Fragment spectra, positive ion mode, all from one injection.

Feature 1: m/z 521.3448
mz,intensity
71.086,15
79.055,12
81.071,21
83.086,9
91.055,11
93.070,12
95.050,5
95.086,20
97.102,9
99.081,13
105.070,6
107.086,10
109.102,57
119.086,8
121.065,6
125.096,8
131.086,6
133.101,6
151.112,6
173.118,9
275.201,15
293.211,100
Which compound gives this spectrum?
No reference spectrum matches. Formula candidates: C28H50NaO7+ (80% of fragment height). By mass alone: 173.118 C9H17O3+, 151.112 C10H15O+, 133.101 C10H13+, 131.086 C10H11+, 125.096 C8H13O+, 121.065 C8H9O+, 119.086 C9H11+, 109.102 C8H13+, 107.086 C8H11+, 105.070 C8H9+, 99.081 C6H11O+, 97.102 C7H13+, 95.086 C7H11+, 95.050 C6H7O+, 93.070 C7H9+, 91.055 C7H7+. Observed at 12.6 min.

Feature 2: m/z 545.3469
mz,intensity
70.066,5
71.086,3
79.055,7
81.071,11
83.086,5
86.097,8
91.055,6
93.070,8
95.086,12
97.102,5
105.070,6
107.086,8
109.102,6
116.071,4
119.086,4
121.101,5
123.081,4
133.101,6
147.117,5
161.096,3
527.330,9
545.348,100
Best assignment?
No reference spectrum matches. No formula scored well. By mass alone: 147.117 C11H15+, 133.101 C10H13+, 123.081 C8H11O+, 121.101 C9H13+, 119.086 C9H11+, 116.071 C5H10NO2+, 109.102 C8H13+, 107.086 C8H11+, 105.070 C8H9+, 97.102 C7H13+, 95.086 C7H11+, 93.070 C7H9+, 91.055 C7H7+, 83.086 C6H11+. Observed at 11.9 min.

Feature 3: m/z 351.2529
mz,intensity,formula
71.086,24,C5H11+
79.055,45,C6H7+
81.034,27,C5H5O+
81.071,100,C6H9+
83.086,30,C6H11+
91.055,24,C7H7+
93.070,64,C7H9+
95.050,28,C6H7O+
95.086,83,C7H11+
97.102,26,C7H13+
99.081,25,C6H11O+
105.070,34,C8H9+
107.086,45,C8H11+
109.102,53,C8H13+
119.086,26,C9H11+
121.101,43,C9H13+
123.117,27,C9H15+
133.101,23,C10H13+
135.117,28,C10H15+
151.112,32,C10H15O+
261.221,29,C18H29O+ loss of C3H6O3
279.223,55,
What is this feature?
Tentatively the lipid MG 18:3;O (C21H36O5, [M+H-H2O]+). Observed at 12.1 min.

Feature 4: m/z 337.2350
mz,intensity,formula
71.086,19,C5H11+
79.055,20,C6H7+
81.071,47,C6H9+
83.086,32,C6H11+
91.055,15,C7H7+
93.070,31,C7H9+
95.086,59,C7H11+
97.065,13,C6H9O+
97.102,26,C7H13+
99.081,16,C6H11O+
105.070,14,C8H9+
107.086,30,C8H11+
109.102,31,C8H13+
111.081,12,C7H11O+
119.049,100,C8H7O+
119.086,16,C9H11+
121.101,27,C9H13+
123.117,16,C9H15+
135.117,19,C10H15+
149.133,12,C11H17+
222.185,13,
303.230,15,
What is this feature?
Ion formula probably C18H34NaO4+. The call may need more than this one scan. Observed at 12.0 min.

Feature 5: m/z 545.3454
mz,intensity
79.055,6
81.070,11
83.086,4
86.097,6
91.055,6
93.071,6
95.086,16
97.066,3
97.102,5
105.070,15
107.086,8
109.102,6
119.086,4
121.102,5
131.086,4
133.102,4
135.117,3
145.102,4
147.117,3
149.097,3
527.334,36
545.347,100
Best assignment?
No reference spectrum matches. No formula scored well. By mass alone: 147.117 C11H15+, 145.102 C11H13+, 135.117 C10H15+, 133.102 C10H13+, 131.086 C10H11+, 107.086 C8H11+, 105.070 C8H9+, 95.086 C7H11+, 81.070 C6H9+. Observed at 12.2 min.

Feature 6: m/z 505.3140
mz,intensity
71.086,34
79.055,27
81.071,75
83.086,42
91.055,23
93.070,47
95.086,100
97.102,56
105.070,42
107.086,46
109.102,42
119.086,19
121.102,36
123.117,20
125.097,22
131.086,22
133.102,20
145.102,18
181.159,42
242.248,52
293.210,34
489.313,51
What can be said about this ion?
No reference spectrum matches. No formula scored well. By mass alone: 145.102 C11H13+, 133.102 C10H13+, 131.086 C10H11+, 125.097 C8H13O+, 123.117 C9H15+, 121.102 C9H13+, 119.086 C9H11+, 109.102 C8H13+, 107.086 C8H11+, 105.070 C8H9+, 97.102 C7H13+, 95.086 C7H11+, 93.070 C7H9+, 91.055 C7H7+, 79.055 C6H7+. Observed at 12.3 min.

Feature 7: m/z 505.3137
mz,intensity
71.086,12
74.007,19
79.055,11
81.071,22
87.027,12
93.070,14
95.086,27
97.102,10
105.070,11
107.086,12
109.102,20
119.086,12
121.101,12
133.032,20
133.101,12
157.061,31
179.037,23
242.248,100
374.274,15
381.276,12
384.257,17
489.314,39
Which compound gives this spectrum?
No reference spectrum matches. No formula scored well. By mass alone: 157.061 C6H9N2O3+, 133.101 C10H13+, 121.101 C9H13+, 119.086 C9H11+, 109.102 C8H13+, 107.086 C8H11+, 105.070 C8H9+, 95.086 C7H11+, 93.070 C7H9+, 79.055 C6H7+, 71.086 C5H11+. Observed at 12.2 min.

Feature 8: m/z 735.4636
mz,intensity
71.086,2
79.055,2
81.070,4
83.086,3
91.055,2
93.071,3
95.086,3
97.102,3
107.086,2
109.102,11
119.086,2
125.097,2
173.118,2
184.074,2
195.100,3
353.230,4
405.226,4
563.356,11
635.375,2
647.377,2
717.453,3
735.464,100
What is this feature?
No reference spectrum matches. No formula scored well. Neutral losses: H2O to 717.453. By mass alone: 173.118 C9H17O3+, 125.097 C8H13O+, 109.102 C8H13+, 107.086 C8H11+, 97.102 C7H13+, 81.070 C6H9+. Observed at 12.4 min.

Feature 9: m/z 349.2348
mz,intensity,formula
79.055,42,C6H7+
81.034,51,C5H5O+
81.070,58,C6H9+
83.050,19,C5H7O+
83.086,13,C6H11+
91.055,29,C7H7+
93.070,52,C7H9+
95.050,52,C6H7O+
95.086,32,C7H11+
105.070,31,C8H9+
107.086,42,C8H11+
109.101,24,C8H13+
119.086,19,C9H11+
121.101,19,C9H13+
125.096,15,C8H13O+
133.101,28,C10H13+
135.117,15,C10H15+
147.117,23,C11H15+
149.132,14,C11H17+
151.112,57,C10H15O+
161.132,25,C12H17+
277.216,100,C18H29O2+ loss of CH5NaO2
Which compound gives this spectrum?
Likely formula C19H34O4 ([M+Na]+, ion C19H34NaO4+). Likely class: Fatty Acyls. Another ion of the same compound would help confirm this. Observed at 12.0 min.

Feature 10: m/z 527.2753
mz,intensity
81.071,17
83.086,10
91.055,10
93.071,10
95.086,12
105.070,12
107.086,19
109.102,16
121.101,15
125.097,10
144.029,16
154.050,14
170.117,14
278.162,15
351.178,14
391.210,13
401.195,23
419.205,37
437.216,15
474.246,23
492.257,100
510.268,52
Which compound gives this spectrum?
Ion formula probably C29H39N2O7+. Observed at 12.0 min.

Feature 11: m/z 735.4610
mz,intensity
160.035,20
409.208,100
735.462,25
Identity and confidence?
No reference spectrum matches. Formula candidates: C34H68N2NaO13+ (92% of fragment height). Observed at 12.5 min.

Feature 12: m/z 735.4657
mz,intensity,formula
71.087,2,C5H11+
79.055,3,C6H7+
81.070,5,C6H9+
83.086,3,C6H11+
91.055,3,C7H7+
93.071,2,C7H9+
95.087,3,C7H11+
97.102,2,C7H13+
107.086,2,C8H11+
109.102,12,C8H13+
119.086,2,C9H11+
125.097,3,C8H13O+
173.118,2,C9H17O3+
335.221,2,
353.230,4,
405.224,5,
407.242,2,
563.356,13,
635.378,2,C35H55O10+
647.380,2,C36H55O10+ loss of C5H12O
717.452,3,
735.465,100,C41H67O11+ precursor
Identity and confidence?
Ion formula probably C41H67O11+. A better scan would help confirm this. Observed at 12.4 min.

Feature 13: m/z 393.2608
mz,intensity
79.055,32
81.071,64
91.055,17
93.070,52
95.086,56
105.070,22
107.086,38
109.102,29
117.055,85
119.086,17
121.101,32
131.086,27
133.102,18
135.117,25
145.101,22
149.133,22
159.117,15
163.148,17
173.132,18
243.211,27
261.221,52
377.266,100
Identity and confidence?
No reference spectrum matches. No formula scored well. By mass alone: 173.132 C13H17+, 163.148 C12H19+, 159.117 C12H15+, 149.133 C11H17+, 145.101 C11H13+, 135.117 C10H15+, 133.102 C10H13+, 131.086 C10H11+, 121.101 C9H13+, 119.086 C9H11+, 117.055 C5H9O3+, 109.102 C8H13+, 107.086 C8H11+, 105.070 C8H9+, 95.086 C7H11+, 93.070 C7H9+, 91.055 C7H7+. Observed at 12.4 min.

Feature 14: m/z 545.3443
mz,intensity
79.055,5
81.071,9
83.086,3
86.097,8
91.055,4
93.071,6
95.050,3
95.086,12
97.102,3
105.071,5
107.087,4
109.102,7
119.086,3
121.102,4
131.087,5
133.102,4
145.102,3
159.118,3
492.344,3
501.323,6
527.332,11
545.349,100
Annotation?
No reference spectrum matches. No formula scored well. By mass alone: 109.102 C8H13+, 95.086 C7H11+, 86.097 C5H12N+. Observed at 12.0 min.

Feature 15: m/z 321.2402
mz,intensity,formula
81.070,6,C6H9+
83.086,3,C6H11+
93.070,4,C7H9+
95.050,2,C6H7O+
95.086,7,C7H11+
105.070,2,C8H9+
107.086,4,C8H11+
109.102,5,C8H13+
119.086,3,C9H11+
121.102,3,C9H13+
123.117,3,C9H15+
133.101,3,C10H13+
135.117,3,C10H15+
145.102,2,C11H13+
147.117,2,C11H15+
151.112,2,C10H15O+
163.075,2,
164.045,2,
180.040,5,
275.114,10,
303.233,6,
321.239,100,C18H34NaO3+ precursor
Best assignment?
Ion formula probably C18H34NaO3+. Another ion of the same compound would help confirm this. Observed at 12.6 min.

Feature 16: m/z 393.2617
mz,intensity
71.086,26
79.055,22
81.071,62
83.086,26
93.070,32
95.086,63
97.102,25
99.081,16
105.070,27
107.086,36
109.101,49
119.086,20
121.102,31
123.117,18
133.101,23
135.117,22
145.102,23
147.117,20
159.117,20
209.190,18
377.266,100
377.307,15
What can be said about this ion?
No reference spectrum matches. No formula scored well. By mass alone: 159.117 C12H15+, 147.117 C11H15+, 145.102 C11H13+, 135.117 C10H15+, 133.101 C10H13+, 123.117 C9H15+, 121.102 C9H13+, 119.086 C9H11+, 109.101 C8H13+, 107.086 C8H11+, 105.070 C8H9+, 99.081 C6H11O+, 97.102 C7H13+, 95.086 C7H11+, 93.070 C7H9+. Observed at 12.6 min.

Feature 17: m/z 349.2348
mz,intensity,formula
71.086,17,C5H11+
79.055,48,C6H7+
81.034,55,C5H5O+
81.070,74,C6H9+
83.050,21,C5H7O+
83.086,17,C6H11+
91.055,32,C7H7+
93.070,57,C7H9+
95.050,52,C6H7O+
95.086,42,C7H11+
105.070,38,C8H9+
107.086,42,C8H11+
109.101,32,C8H13+
119.086,26,C9H11+
121.101,21,C9H13+
133.101,33,C10H13+
135.117,18,C10H15+
147.117,30,C11H15+
151.112,60,C10H15O+
161.132,27,C12H17+
259.206,17,C18H27O+ loss of CH7NaO3
277.216,100,C18H29O2+ loss of CH5NaO2
Annotation?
Ion formula probably C19H34NaO4+. Another ion of the same compound would help confirm this. Observed at 12.0 min.

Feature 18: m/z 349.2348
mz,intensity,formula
79.055,40,C6H7+
81.034,47,C5H5O+
81.070,48,C6H9+
83.050,18,C5H7O+
83.086,13,C6H11+
91.055,25,C7H7+
93.070,50,C7H9+
95.050,50,C6H7O+
95.086,26,C7H11+
105.070,31,C8H9+
107.086,36,C8H11+
109.101,19,C8H13+
119.086,16,C9H11+
121.101,15,C9H13+
125.096,14,C8H13O+
133.101,24,C10H13+
135.117,14,C10H15+
147.117,19,C11H15+
149.132,13,C11H17+
151.112,46,C10H15O+
161.132,24,C12H17+
277.216,100,C18H29O2+ loss of CH5NaO2
Identity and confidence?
Likely formula C19H34O4 ([M+Na]+, ion C19H34NaO4+). Likely class: Fatty Acyls. Another ion of the same compound would help confirm this. Observed at 12.1 min.

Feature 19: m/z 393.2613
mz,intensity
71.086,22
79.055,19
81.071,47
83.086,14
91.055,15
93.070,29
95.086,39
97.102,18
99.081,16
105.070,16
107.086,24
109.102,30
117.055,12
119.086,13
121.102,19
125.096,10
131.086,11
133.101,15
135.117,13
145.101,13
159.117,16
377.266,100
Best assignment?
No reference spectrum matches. No formula scored well. By mass alone: 159.117 C12H15+, 145.101 C11H13+, 135.117 C10H15+, 133.101 C10H13+, 131.086 C10H11+, 125.096 C8H13O+, 121.102 C9H13+, 119.086 C9H11+, 117.055 C5H9O3+, 109.102 C8H13+, 107.086 C8H11+, 105.070 C8H9+, 97.102 C7H13+, 95.086 C7H11+, 93.070 C7H9+, 91.055 C7H7+, 83.086 C6H11+. Observed at 12.5 min.

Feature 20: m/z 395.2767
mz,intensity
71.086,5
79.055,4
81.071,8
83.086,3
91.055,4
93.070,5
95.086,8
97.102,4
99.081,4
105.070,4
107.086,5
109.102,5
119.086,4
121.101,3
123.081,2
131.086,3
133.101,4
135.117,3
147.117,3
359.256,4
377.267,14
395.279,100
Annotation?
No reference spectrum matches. No formula scored well. Neutral losses: H2O to 377.267, 2 H2O to 359.256. By mass alone: 147.117 C11H15+, 135.117 C10H15+, 133.101 C10H13+, 131.086 C10H11+, 123.081 C8H11O+, 121.101 C9H13+, 119.086 C9H11+, 109.102 C8H13+, 107.086 C8H11+, 105.070 C8H9+, 99.081 C6H11O+, 97.102 C7H13+, 95.086 C7H11+, 93.070 C7H9+, 91.055 C7H7+. Observed at 11.9 min.

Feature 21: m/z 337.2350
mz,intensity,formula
71.086,43,C5H11+
79.055,34,C6H7+
81.071,93,C6H9+
83.086,59,C6H11+
91.055,23,C7H7+
93.070,58,C7H9+
95.086,100,C7H11+
97.065,25,C6H9O+
97.102,46,C7H13+
99.081,31,C6H11O+
105.070,23,C8H9+
107.086,57,C8H11+
109.102,57,C8H13+
111.081,19,C7H11O+
119.049,95,C8H7O+
121.101,51,C9H13+
123.081,19,C8H11O+
123.117,23,C9H15+
125.097,22,C8H13O+
133.102,21,C10H13+
135.117,33,C10H15+
321.241,19,
Best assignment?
Ion formula probably C18H34NaO4+. The call may need more than this one scan. Observed at 12.0 min.

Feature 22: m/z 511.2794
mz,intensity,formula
81.071,99,C6H9+
91.055,42,C7H7+
93.071,76,C7H9+
95.086,67,C7H11+
105.070,55,C8H9+
107.086,55,C8H11+
109.102,68,C8H13+
119.086,38,C9H11+
121.102,46,C9H13+
131.086,37,C10H11+
142.087,38,C7H12NO2+
154.050,51,C7H8NO3+
233.053,61,
253.195,39,C19H25+
263.180,40,C20H23+
281.189,42,
285.182,41,
386.210,42,C23H30O5+•
404.220,60,C23H32O6+•
422.232,60,C26H32NO4+ loss of C3H7NO2
477.268,91,
495.277,100,
Identity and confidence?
Likely formula C29H38N2O6 ([M+H]+, ion C29H39N2O6+). A better scan would help confirm this. Observed at 11.9 min.
Ranked candidates for C29H38N2O6 [M+H]+: Maltophilin, CCC1CC2CC3C4CC=CC(=O)NCCC(O)C5NC(=O)C(=C(O)C=CC4CC(=O)C3C2C1C)C5=O (0.28) | 10-epi-FI-2, CCC1CC2CC3C4CC=CC(=O)NCCCC5NC(=O)C(=C(O)C=CC4CC(=O)C3C2(O)C1C)C5=O (0.09) | none of these (0.63)

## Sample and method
Organism or sample type: Streptomyces clavuligerus
Mass spectrometer: Q Exactive
Study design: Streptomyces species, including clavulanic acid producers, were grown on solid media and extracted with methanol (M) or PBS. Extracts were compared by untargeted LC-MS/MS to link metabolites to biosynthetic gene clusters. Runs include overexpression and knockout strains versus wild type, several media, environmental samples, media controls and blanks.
Genotype: nocE overexpression
Extract: methanol
Data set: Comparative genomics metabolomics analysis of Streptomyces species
